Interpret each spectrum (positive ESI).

Spectrum(Spectrum="F1", Precursor=194.1403, Z="1+", Mz=[154.109, 135.117, 178.109, 113.082, 112.087, 136.087, 149.082, 177.114, 137.082, 194.140], i=[999, 853, 742, 729, 526, 510, 426, 392, 372, 371], annotation=["C6H12N5+ (loss of C3H4)", "", "C8H12N5+ (loss of CH4)", "C4H9N4+ (loss of C5H7N)", "C5H10N3+ (loss of C4H6N2)", "C7H10N3+ (loss of C2H6N2)", "C7H9N4+ (loss of C2H7N)", "", "C6H9N4+ (loss of C3H7N)", "C9H16N5+ precursor"])
Assignment: Tentative composition C9H16N5+. Confidence 0.57. RT 8.0 min.

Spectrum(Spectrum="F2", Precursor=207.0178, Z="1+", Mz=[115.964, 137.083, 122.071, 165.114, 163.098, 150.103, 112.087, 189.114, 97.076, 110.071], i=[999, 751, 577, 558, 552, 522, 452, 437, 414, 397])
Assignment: Reads as inorganic or metal-containing ion. This scan alone may not settle the call. Confidence 0.78. RT 8.0 min.

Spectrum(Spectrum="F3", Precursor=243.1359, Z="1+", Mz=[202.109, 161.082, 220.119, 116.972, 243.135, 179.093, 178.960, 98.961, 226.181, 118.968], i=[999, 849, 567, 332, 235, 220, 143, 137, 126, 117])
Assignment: Composition C12H15N6+; not identified further. This ion alone may not settle the call. RT 8.0 min.

Spectrum(Spectrum="F4", Precursor=110.0715, Z="1+", Mz=[110.072, 88.004, 69.045, 70.066, 97.010, 83.061, 68.050, 58.053, 70.040, 93.045], i=[999, 359, 208, 118, 117, 71, 69, 67, 42, 42], annotation=["C5H8N3+ precursor", "", "C3H5N2+ (loss of C2H3N)", "C4H8N+ (loss of CN2)", "", "C4H7N2+ (loss of HCN)", "C4H6N+ (loss of CH2N2)", "", "", "C5H5N2+ (loss of NH3)"])
Assignment: Composition C5H8N3+; not identified further. Confidence 1.00. RT 8.0 min.

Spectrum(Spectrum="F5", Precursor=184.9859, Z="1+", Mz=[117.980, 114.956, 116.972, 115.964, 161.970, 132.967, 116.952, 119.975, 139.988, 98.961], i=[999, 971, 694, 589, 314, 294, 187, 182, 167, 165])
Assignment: Reads as inorganic or metal-containing ion. Confidence 0.80. RT 8.1 min.

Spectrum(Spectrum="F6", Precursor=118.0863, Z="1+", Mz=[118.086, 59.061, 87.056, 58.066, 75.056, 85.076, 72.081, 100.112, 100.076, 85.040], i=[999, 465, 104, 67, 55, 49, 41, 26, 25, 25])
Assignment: Composition C5H12NO2+; not identified further. RT 8.1 min.

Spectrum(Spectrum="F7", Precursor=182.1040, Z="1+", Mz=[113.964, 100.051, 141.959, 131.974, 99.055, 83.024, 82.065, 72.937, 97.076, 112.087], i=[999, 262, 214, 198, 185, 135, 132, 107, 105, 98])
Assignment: Tentative composition C7H12N5O+. Some main peaks are unassigned, so the spectrum may be mixed. RT 8.1 min.

Spectrum(Spectrum="F8", Precursor=166.0979, Z="1+", Mz=[124.087, 125.082, 166.098, 125.071, 125.090, 83.024, 83.061], i=[999, 292, 210, 76, 66, 61, 30], annotation=["C6H10N3+ (loss of C2H2O)", "", "C8H12N3O+ precursor", "C6H9N2O+ (loss of C2H3N)", "", "C3H3N2O+ (loss of C5H9N)", ""])
Assignment: Likely formula C8H11N3O ([M+H]+, ion C8H12N3O+). Confidence 0.90. RT 8.1 min.
Possible structures for C8H11N3O [M+H]+ (probability): N-(2,5-dimethylpyrimidin-4-yl)acetamide, CC(=O)Nc1nc(C)ncc1C (in silico): 0.09; CC(=O)Nc1cnc(C)nc1C (in silico): 0.04; CC(=O)Nc1nc(C)cnc1C (in silico): 0.04; something else: 0.83

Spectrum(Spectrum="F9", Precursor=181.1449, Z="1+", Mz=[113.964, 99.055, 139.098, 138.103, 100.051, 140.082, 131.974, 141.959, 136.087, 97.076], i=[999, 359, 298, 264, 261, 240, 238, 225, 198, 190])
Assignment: Tentative composition C9H17N4+. This spectrum alone may not be enough to confirm it. RT 8.1 min.

Spectrum(Spectrum="F10", Precursor=194.1542, Z="1+", Mz=[194.154, 135.117, 135.044, 93.070, 60.045, 58.066, 89.060, 107.086, 152.144, 136.120], i=[999, 970, 833, 331, 290, 279, 177, 164, 162, 102], annotation=["C12H20NO+ precursor", "C10H15+ (loss of C2H5NO)", "", "C7H9+", "C2H6NO+", "C3H8N+", "", "C8H11+ (loss of C4H9NO)", "C10H18N+ (loss of C2H2O)", ""])
Assignment: Likely formula C12H19NO ([M+H]+, ion C12H20NO+). Confidence 0.84. RT 8.1 min.
Possible structures for C12H19NO [M+H]+ (probability): N-(1-adamantyl)acetamide, CC(=O)NC12CC3CC(CC(C3)C1)C2: 0.06; N-(4,7,7-trimethyl-3-bicyclo[4.1.0]hept-4-enyl)acetamide, CC(=O)NC1CC2C(C=C1C)C2(C)C: 0.04; something else: 0.90

Spectrum(Spectrum="F11", Precursor=156.0768, Z="1+", Mz=[110.071, 69.045, 139.069, 58.066, 98.048, 114.103, 139.074, 111.075, 87.055, 97.065], i=[999, 163, 141, 111, 91, 72, 62, 55, 49, 35], annotation=["C5H8N3+ (loss of CH2O2)", "C3H5N2+ (loss of C3H5NO2)", "", "C3H8N+ (loss of C3H2N2O2)", "", "", "", "", "C3H7N2O+ (loss of C3H3NO)", ""])
Assignment: Tentatively histidine, NC(Cc1c[nH]cn1)C(=O)O (C6H9N3O2, [M+H]+). Confidence 0.55. RT 8.1 min.
Possible structures for C6H9N3O2 [M+H]+ (probability): histidine, NC(Cc1c[nH]cn1)C(=O)O: 0.55; something else: 0.45

Spectrum(Spectrum="F12", Precursor=209.1031, Z="1+", Mz=[168.077, 133.101, 151.148, 58.066, 95.086, 60.045, 151.112, 149.060, 150.067, 151.039], i=[999, 861, 553, 480, 454, 369, 366, 356, 346, 336], annotation=["C7H10N3O2+ (loss of C2H3N)", "", "", "C3H8N+", "C7H11+", "C2H6NO+", "", "", "C7H8N3O+ (loss of C2H5NO)", ""])
Assignment: Composition C9H13N4O2+; not identified further. This scan alone may not settle the call. Confidence 0.91. RT 8.1 min.

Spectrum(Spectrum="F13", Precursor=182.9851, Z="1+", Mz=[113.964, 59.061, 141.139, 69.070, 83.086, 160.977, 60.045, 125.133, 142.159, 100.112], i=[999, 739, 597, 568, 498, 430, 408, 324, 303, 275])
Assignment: Reads as inorganic or metal-containing ion. This scan alone may not settle the call. Confidence 0.77. RT 8.1 min.

Spectrum(Spectrum="F14", Precursor=239.1181, Z="1+", Mz=[239.118, 147.068, 146.060, 198.222, 69.070, 118.065, 198.092, 211.123, 83.086, 100.112], i=[999, 257, 255, 82, 74, 71, 64, 60, 59, 59], annotation=["C15H15N2O+ precursor", "C9H9NO+•", "C9H8NO+ (loss of C6H7N)", "", "C5H9+", "C8H8N+", "C13H12NO+ (loss of C2H3N)", "C14H15N2+ (loss of CO)", "", ""])
Assignment: Tentative composition C15H15N2O+. Confidence 0.59. RT 8.1 min.

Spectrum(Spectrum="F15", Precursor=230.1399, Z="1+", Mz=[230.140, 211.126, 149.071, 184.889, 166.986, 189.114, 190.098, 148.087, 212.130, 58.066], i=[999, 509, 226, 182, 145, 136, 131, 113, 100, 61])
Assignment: Tentative composition C12H16N5+. This spectrum alone may not be enough to confirm it. RT 8.1 min.

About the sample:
Species: Mus musculus
Instrument: Q Exactive
Preparation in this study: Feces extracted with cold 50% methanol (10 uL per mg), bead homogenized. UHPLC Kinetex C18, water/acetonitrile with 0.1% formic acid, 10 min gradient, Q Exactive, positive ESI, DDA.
Method: C18 positive mode DDA Q Exactive
Material: feces
Data set: Maternal Infant Mouse Antibiotics
